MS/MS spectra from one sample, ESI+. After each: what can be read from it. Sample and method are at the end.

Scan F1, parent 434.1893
m=58.0656 i=32 = C3H8N+
m=70.0654 i=105 = C4H8N+
m=72.0811 i=239 = C4H10N+
m=84.0809 i=46 = C5H10N+
m=112.0395 i=49 = C5H6NO2+
m=112.1123 i=52 = C7H14N+
m=127.0869 i=200 = C6H11N2O+
m=129.1389 i=34 = C7H17N2+
m=151.0868 i=45 = C8H11N2O+
m=159.0586 i=42 = C6H11N2OS+
m=169.0973 i=491 = C8H13N2O2+
m=170.1007 i=41
m=183.1133 i=52 = C9H15N2O2+
m=201.0697 i=274
m=202.0737 i=28
m=235.0572 i=59
m=240.1708 i=53 = C12H22N3O2+
m=257.1973 i=47 = C12H25N4O2+
m=266.0992 i=46 = C9H20N3O2S2+
m=272.1429 i=37 = C12H22N3O2S+
m=304.1153 i=35 = C12H22N3O2S2+
m=306.1308 i=60 = C12H24N3O2S2+
m=323.1571 i=148 = C12H27N4O2S2+
m=374.1672 i=30 = C15H28N5O2S2+
m=375.1513 i=31 = C15H27N4O3S2+
m=392.1790 i=41 = C15H30N5O3S2+
m=416.1792 i=84 = C17H30N5O3S2+
m=434.1892 i=999 = C17H32N5O4S2+ precursor
What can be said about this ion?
Ion C17H32N5O4S2+, likely [M+H]+ of C17H31N5O4S2; structure open. Class: Carboxylic acids and derivatives. RT 0.4 min.

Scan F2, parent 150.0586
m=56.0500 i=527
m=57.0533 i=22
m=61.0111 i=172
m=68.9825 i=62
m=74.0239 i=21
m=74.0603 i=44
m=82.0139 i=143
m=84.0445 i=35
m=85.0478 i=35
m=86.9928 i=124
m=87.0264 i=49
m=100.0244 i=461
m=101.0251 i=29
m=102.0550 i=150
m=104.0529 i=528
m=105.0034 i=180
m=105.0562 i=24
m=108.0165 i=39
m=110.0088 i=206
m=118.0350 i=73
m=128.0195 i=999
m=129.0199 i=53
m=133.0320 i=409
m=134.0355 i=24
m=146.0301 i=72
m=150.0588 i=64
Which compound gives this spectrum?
The ion is C5H12NO2S+. Much of the strong signal is not assigned to this ion. RT 0.3 min.

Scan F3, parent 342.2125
m=69.0339 i=246 = C4H5O+
m=70.0655 i=999
m=72.0811 i=241
m=83.0493 i=100 = C5H7O+
m=83.0605 i=89
m=84.0809 i=329
m=85.0286 i=216 = C4H5O2+
m=86.0965 i=129
m=87.0442 i=139 = C4H7O2+
m=97.0286 i=94 = C5H5O2+
m=101.0598 i=108 = C5H9O2+
m=110.0714 i=127
m=111.0443 i=164 = C6H7O2+
m=113.0598 i=139 = C6H9O2+
m=116.0708 i=129
m=118.0864 i=98
m=127.0391 i=92 = C6H7O3+
m=129.0549 i=156 = C6H9O3+
m=129.1025 i=96
m=130.0866 i=92
m=143.0706 i=367 = C7H11O3+
m=145.0500 i=86 = C6H9O4+
m=173.0924 i=554
m=181.0972 i=160
m=185.0815 i=154 = C9H13O4+
m=209.0923 i=101
m=245.1133 i=154
m=281.1599 i=93 = C12H25O7+
Best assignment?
Best ion formula, uncertain: C14H32NO8+. A better scan would help confirm this. RT 0.4 min.

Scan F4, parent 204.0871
m=60.0449 i=185 = C2H6NO+
m=60.0812 i=67 = C3H10N+
m=81.0337 i=80 = C5H5O+
m=84.0445 i=616 = C4H6NO+
m=84.0809 i=152 = C5H10N+
m=85.0285 i=528 = C4H5O2+
m=86.0601 i=93 = C4H8NO+
m=86.0965 i=211 = C5H12N+
m=87.0441 i=97 = C4H7O2+
m=96.0444 i=160 = C5H6NO+
m=97.0285 i=110 = C5H5O2+
m=98.0601 i=201 = C5H8NO+
m=102.0551 i=168 = C4H8NO2+
m=112.0758 i=685 = C6H10NO+
m=126.0552 i=646 = C6H8NO2+
m=130.0502 i=795 = C5H8NO3+
m=130.0865 i=58 = C6H12NO2+
m=131.0342 i=159 = C5H7O4+
m=138.0553 i=415 = C7H8NO2+
m=140.0710 i=170 = C7H10NO2+
m=144.0658 i=438 = C6H10NO3+
m=148.0607 i=258 = C5H10NO4+
m=158.0813 i=311 = C7H12NO3+
m=158.1176 i=999
m=159.0653 i=69 = C7H11O4+
m=159.1210 i=80
m=168.0657 i=125 = C8H10NO3+
m=186.0764 i=151 = C8H12NO4+
Annotation?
The ion is C8H14NO5+. Class: Carboxylic acids and derivatives. RT 0.4 min.

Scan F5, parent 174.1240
m=57.0452 i=95 = C2H5N2+
m=58.0656 i=85 = C3H8N+
m=60.0561 i=274
m=70.0655 i=403 = C4H8N+
m=71.0607 i=104 = C3H7N2+
m=72.0811 i=323 = C4H10N+
m=74.0239 i=73 = C2H4NO2+
m=84.0446 i=230 = C4H6NO+
m=86.0602 i=138 = C4H8NO+
m=86.0965 i=81 = C5H12N+
m=87.0442 i=982 = C4H7O2+
m=88.0394 i=213 = C3H6NO2+
m=104.0706 i=74 = C4H10NO2+
m=112.0759 i=67 = C6H10NO+
m=114.0552 i=85 = C5H8NO2+
m=115.0756 i=999 = C6H11O2+
m=116.0344 i=77
m=116.0708 i=301 = C5H10NO2+
m=118.0865 i=181 = C5H12NO2+
m=128.0709 i=317 = C6H10NO2+
m=129.1025 i=233 = C6H13N2O+
m=130.0503 i=138
m=130.0867 i=181 = C6H12NO2+
m=130.0978 i=105 = C5H12N3O+
m=134.0451 i=245
m=158.0816 i=99
m=158.0924 i=101 = C6H12N3O2+
m=174.1241 i=512 = C7H16N3O2+ precursor
Best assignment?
Ion C7H16N3O2+, likely [M+H]+ of C7H15N3O2; structure open. RT 0.4 min.

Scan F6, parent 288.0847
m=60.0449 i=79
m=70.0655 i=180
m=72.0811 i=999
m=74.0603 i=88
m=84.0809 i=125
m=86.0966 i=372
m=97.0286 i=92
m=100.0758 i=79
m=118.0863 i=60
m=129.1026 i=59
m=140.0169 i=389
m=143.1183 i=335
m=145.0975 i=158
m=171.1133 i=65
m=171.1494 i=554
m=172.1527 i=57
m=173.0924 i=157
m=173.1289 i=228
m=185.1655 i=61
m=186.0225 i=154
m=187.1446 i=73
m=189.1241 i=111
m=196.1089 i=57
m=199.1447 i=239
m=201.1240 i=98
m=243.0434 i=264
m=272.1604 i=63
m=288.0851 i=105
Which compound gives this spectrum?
By mass alone: 173.0924 C7H13N2O3+, 171.1133 C8H15N2O2+, 145.0975 C6H13N2O2+, 143.1183 C7H15N2O+, 129.1026 C6H13N2O+, 118.0863 C5H12NO2+, 100.0758 C5H10NO+, 97.0286 C5H5O2+, 86.0966 C5H12N+, 84.0809 C5H10N+, 74.0603 C3H8NO+, 72.0811 C4H10N+, 70.0655 C4H8N+, 60.0449 C2H6NO+. Commonly read as 86.0966 (leucine or isoleucine immonium), 70.0655 (proline immonium), though other structures fit. RT 0.5 min.

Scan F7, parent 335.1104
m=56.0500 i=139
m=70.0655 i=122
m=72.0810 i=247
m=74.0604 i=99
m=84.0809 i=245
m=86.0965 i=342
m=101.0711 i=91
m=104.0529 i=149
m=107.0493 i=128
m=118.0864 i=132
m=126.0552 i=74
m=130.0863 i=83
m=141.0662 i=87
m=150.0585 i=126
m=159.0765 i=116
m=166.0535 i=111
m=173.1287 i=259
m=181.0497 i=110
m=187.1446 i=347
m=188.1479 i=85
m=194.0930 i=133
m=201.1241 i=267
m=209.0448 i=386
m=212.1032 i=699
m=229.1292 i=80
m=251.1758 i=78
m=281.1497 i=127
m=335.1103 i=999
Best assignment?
By mass alone: 173.1287 C8H17N2O2+, 159.0765 C6H11N2O3+, 141.0662 C6H9N2O2+, 130.0863 C6H12NO2+, 126.0552 C6H8NO2+, 118.0864 C5H12NO2+, 107.0493 C7H7O+, 101.0711 C4H9N2O+, 86.0965 C5H12N+, 84.0809 C5H10N+, 74.0604 C3H8NO+, 72.0810 C4H10N+, 70.0655 C4H8N+, 56.0500 C3H6N+. Commonly read as 86.0965 (leucine or isoleucine immonium), 84.0809 (lysine or pipecolate immonium), 70.0655 (proline immonium), though other structures fit. RT 0.5 min.

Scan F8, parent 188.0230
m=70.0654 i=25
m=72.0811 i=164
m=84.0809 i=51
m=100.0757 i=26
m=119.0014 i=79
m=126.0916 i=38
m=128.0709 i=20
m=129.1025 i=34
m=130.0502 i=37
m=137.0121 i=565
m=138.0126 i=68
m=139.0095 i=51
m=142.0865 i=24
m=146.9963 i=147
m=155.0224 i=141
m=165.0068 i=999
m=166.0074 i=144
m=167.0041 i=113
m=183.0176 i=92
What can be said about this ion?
Unknown. RT 0.3 min.

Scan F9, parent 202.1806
m=60.0812 i=182 = C3H10N+
m=62.0605 i=44 = C2H8NO+
m=69.0702 i=42 = C5H9+
m=70.0655 i=181 = C4H8N+
m=72.0447 i=67 = C3H6NO+
m=84.0445 i=61 = C4H6NO+
m=84.0809 i=97 = C5H10N+
m=85.0285 i=999 = C4H5O2+
m=86.0965 i=955 = C5H12N+
m=90.0550 i=64 = C3H8NO2+
m=102.0914 i=127 = C5H12NO+
m=112.0870 i=41
m=114.0552 i=370
m=126.0553 i=121
m=126.0916 i=37
m=128.0709 i=59
m=130.0502 i=47
m=138.0553 i=177
m=140.0710 i=51
m=140.1073 i=63 = C8H14NO+
m=142.0866 i=59
m=144.0658 i=78
m=144.1021 i=77 = C7H14NO2+
m=145.0498 i=143
m=156.0657 i=52
m=158.0812 i=85
m=186.0764 i=91
m=202.1806 i=230 = C11H24NO2+ precursor
Which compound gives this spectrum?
Best ion formula, uncertain: C11H24NO2+. RT 0.3 min.

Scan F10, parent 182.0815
m=72.9374 i=78
m=87.0442 i=135 = C4H7O2+
m=90.9477 i=32
m=91.0543 i=61 = C7H7+
m=95.0492 i=25
m=96.0444 i=136 = C5H6NO+
m=113.9639 i=581
m=119.0494 i=234 = C8H7O+
m=120.0527 i=22
m=123.0443 i=360 = C7H7O2+
m=124.0471 i=25
m=131.9746 i=159
m=136.0761 i=999 = C8H10NO+
m=137.0794 i=96
m=140.0347 i=22
m=141.9589 i=150
m=147.0444 i=191 = C9H7O2+
m=148.0477 i=24
m=159.0067 i=39
m=159.0132 i=62
m=159.9693 i=89
m=165.0068 i=45
m=165.0548 i=400 = C9H9O3+
m=166.0582 i=45
m=182.0817 i=302 = C9H12NO3+ precursor
Best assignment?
Tentatively Tyrosine, NC(Cc1ccc(O)cc1)C(=O)O (C9H11NO3, [M+H]+). RT 0.3 min.
Ranked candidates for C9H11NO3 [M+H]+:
  Tyrosine, NC(Cc1ccc(O)cc1)C(=O)O, p=68%
  something else, p=32%

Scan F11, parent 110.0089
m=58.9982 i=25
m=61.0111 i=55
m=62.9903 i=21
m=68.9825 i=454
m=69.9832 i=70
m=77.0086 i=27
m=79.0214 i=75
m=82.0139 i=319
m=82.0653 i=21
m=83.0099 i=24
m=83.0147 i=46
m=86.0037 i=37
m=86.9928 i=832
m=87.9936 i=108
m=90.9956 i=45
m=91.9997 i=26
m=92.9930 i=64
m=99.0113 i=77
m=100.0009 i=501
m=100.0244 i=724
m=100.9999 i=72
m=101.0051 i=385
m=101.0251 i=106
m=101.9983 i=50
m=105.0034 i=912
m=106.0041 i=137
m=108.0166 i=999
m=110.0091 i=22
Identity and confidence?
Reads as magnesium adduct ion (MgC3H4NO2+). RT 0.3 min.

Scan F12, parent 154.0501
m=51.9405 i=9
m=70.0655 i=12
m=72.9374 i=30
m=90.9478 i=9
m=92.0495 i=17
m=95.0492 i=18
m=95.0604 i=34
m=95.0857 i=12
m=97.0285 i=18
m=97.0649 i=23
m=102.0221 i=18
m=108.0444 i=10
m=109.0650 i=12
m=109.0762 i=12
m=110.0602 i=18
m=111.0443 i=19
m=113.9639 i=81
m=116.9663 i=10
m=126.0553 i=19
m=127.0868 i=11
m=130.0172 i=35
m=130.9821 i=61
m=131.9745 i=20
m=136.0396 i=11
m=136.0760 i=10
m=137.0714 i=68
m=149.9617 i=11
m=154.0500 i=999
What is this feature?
Ion C7H8NO3+, likely [M+H]+ of C7H7NO3; structure open. RT 0.4 min.

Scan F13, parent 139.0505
m=73.0286 i=14
m=79.0214 i=205
m=93.0448 i=68 = C5H5N2+
m=95.0604 i=152 = C5H7N2+
m=108.0166 i=40
m=109.0151 i=21
m=111.9685 i=45
m=112.0394 i=445 = C5H6NO2+
m=116.0054 i=14
m=117.9907 i=26
m=121.0398 i=708 = C6H5N2O+
m=121.0650 i=27
m=122.0432 i=48
m=122.0603 i=16
m=139.0506 i=999 = C6H7N2O2+ precursor
What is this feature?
[M+H]+ of C6H6N2O2, probably Urocanic acid, O=C(O)C=Cc1cnc[nH]1. RT 0.3 min.
Ranked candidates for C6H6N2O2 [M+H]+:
  Urocanic acid, O=C(O)C=Cc1cnc[nH]1, p=72%
  2-(1H-pyrimidin-6-ylidene)acetic acid, O=C(O)C=C1C=CN=CN1, p=5%
  something else, p=23%

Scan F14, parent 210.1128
m=55.0547 i=264 = C4H7+
m=59.0496 i=48 = C3H7O+
m=61.0288 i=43 = C2H5O2+
m=70.0654 i=45 = C4H8N+
m=83.0493 i=88 = C5H7O+
m=84.0809 i=45 = C5H10N+
m=85.0286 i=125 = C4H5O2+
m=86.0965 i=67 = C5H12N+
m=87.0442 i=96 = C4H7O2+
m=91.0390 i=70 = C3H7O3+
m=97.0286 i=46 = C5H5O2+
m=101.0598 i=488 = C5H9O2+
m=102.0631 i=44
m=106.0289 i=159 = C6H4NO+
m=108.0445 i=65 = C6H6NO+
m=109.0763 i=174
m=110.0602 i=999 = C6H8NO+
m=111.0635 i=58
m=124.0396 i=58 = C6H6NO2+
m=126.0552 i=80 = C6H8NO2+
m=135.0559 i=43
m=142.0354 i=82
m=150.9512 i=45
m=160.0455 i=54
m=165.0661 i=549
m=194.0819 i=44 = C10H12NO3+
m=195.1132 i=37
m=210.1128 i=831 = C11H16NO3+ precursor
What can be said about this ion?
Ion C11H16NO3+, likely [M+H]+ of C11H15NO3; structure open. RT 0.3 min.

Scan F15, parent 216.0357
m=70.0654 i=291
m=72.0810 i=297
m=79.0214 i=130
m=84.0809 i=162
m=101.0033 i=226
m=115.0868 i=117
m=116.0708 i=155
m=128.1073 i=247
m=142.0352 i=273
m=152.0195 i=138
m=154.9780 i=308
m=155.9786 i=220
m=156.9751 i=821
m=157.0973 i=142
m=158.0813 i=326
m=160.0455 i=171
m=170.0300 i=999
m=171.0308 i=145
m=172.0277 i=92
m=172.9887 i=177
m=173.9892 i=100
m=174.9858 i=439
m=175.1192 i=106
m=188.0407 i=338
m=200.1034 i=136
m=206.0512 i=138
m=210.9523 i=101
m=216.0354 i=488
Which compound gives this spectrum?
Losses from the precursor: CO to 188.0407, CH2O2 to 170.0300, CH2O2 + H2O to 152.0195, C2H2O3 to 142.0352. RT 0.3 min.

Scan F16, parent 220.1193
m=56.0500 i=8 = C3H6N+
m=72.0810 i=12 = C4H10N+
m=74.0603 i=54 = C3H8NO+
m=86.0965 i=19
m=104.0529 i=6
m=118.0864 i=13
m=136.0622 i=28 = C5H6N5+
m=148.0620 i=205 = C6H6N5+
m=149.0653 i=14
m=160.0618 i=10 = C7H6N5+
m=162.0776 i=6
m=173.1288 i=9
m=185.0825 i=11 = C10H9N4+
m=202.1092 i=24 = C10H12N5+
m=220.1194 i=999 = C10H14N5O+ precursor
What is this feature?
Best ion formula, uncertain: C10H14N5O+. RT 0.3 min.

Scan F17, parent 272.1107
m=69.0338 i=28 = C4H5O+
m=70.0654 i=191 = C4H8N+
m=72.0810 i=42 = C4H10N+
m=81.0337 i=24 = C5H5O+
m=84.0444 i=40 = C4H6NO+
m=84.0809 i=66 = C5H10N+
m=85.0285 i=20 = C4H5O2+
m=86.0965 i=45 = C5H12N+
m=99.0441 i=25 = C5H7O2+
m=110.0715 i=31
m=111.0442 i=18 = C6H7O2+
m=114.0551 i=18 = C5H8NO2+
m=116.0707 i=20 = C5H10NO2+
m=127.0393 i=38 = C6H7O3+
m=127.0869 i=161
m=129.1026 i=33
m=130.0503 i=18 = C5H8NO3+
m=130.0869 i=18 = C6H12NO2+
m=140.0821 i=28
m=142.0502 i=21 = C6H8NO3+
m=155.0816 i=65
m=158.0924 i=39
m=173.0925 i=25
m=175.1188 i=19
m=209.0919 i=22
m=215.1392 i=28
m=226.0709 i=28
m=272.1106 i=999 = C10H19NNaO6+ precursor
What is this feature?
Best ion formula, uncertain: C10H19NNaO6+. Another ion of the same compound would help confirm this. RT 0.5 min.

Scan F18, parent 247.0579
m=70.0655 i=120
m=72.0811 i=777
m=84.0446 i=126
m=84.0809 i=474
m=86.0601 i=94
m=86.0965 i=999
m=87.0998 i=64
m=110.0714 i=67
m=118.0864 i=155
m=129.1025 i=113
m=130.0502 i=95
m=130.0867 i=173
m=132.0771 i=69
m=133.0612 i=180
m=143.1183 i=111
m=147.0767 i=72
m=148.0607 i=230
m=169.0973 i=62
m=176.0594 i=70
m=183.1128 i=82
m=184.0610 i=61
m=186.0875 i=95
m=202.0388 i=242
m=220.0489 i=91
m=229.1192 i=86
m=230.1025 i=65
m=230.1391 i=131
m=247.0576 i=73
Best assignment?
By mass alone: 148.0607 C5H10NO4+, 130.0867 C6H12NO2+, 130.0502 C5H8NO3+, 118.0864 C5H12NO2+, 110.0714 C5H8N3+, 86.0965 C5H12N+, 86.0601 C4H8NO+, 84.0809 C5H10N+, 84.0446 C4H6NO+, 72.0811 C4H10N+, 70.0655 C4H8N+. Commonly read as 86.0965 (leucine or isoleucine immonium), 84.0809 (lysine or pipecolate immonium), though other structures fit. RT 0.3 min.

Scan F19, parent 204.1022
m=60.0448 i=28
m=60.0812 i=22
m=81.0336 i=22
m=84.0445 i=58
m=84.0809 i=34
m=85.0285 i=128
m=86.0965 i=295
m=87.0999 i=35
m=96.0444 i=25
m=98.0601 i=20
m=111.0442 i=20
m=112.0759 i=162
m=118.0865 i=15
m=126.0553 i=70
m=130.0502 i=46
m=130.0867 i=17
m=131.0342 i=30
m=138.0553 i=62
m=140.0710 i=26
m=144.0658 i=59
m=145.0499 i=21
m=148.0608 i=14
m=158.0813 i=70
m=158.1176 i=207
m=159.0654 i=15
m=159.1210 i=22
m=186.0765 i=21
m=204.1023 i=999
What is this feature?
The ion is C12H14NO2+. A better scan would help confirm this. RT 0.4 min.
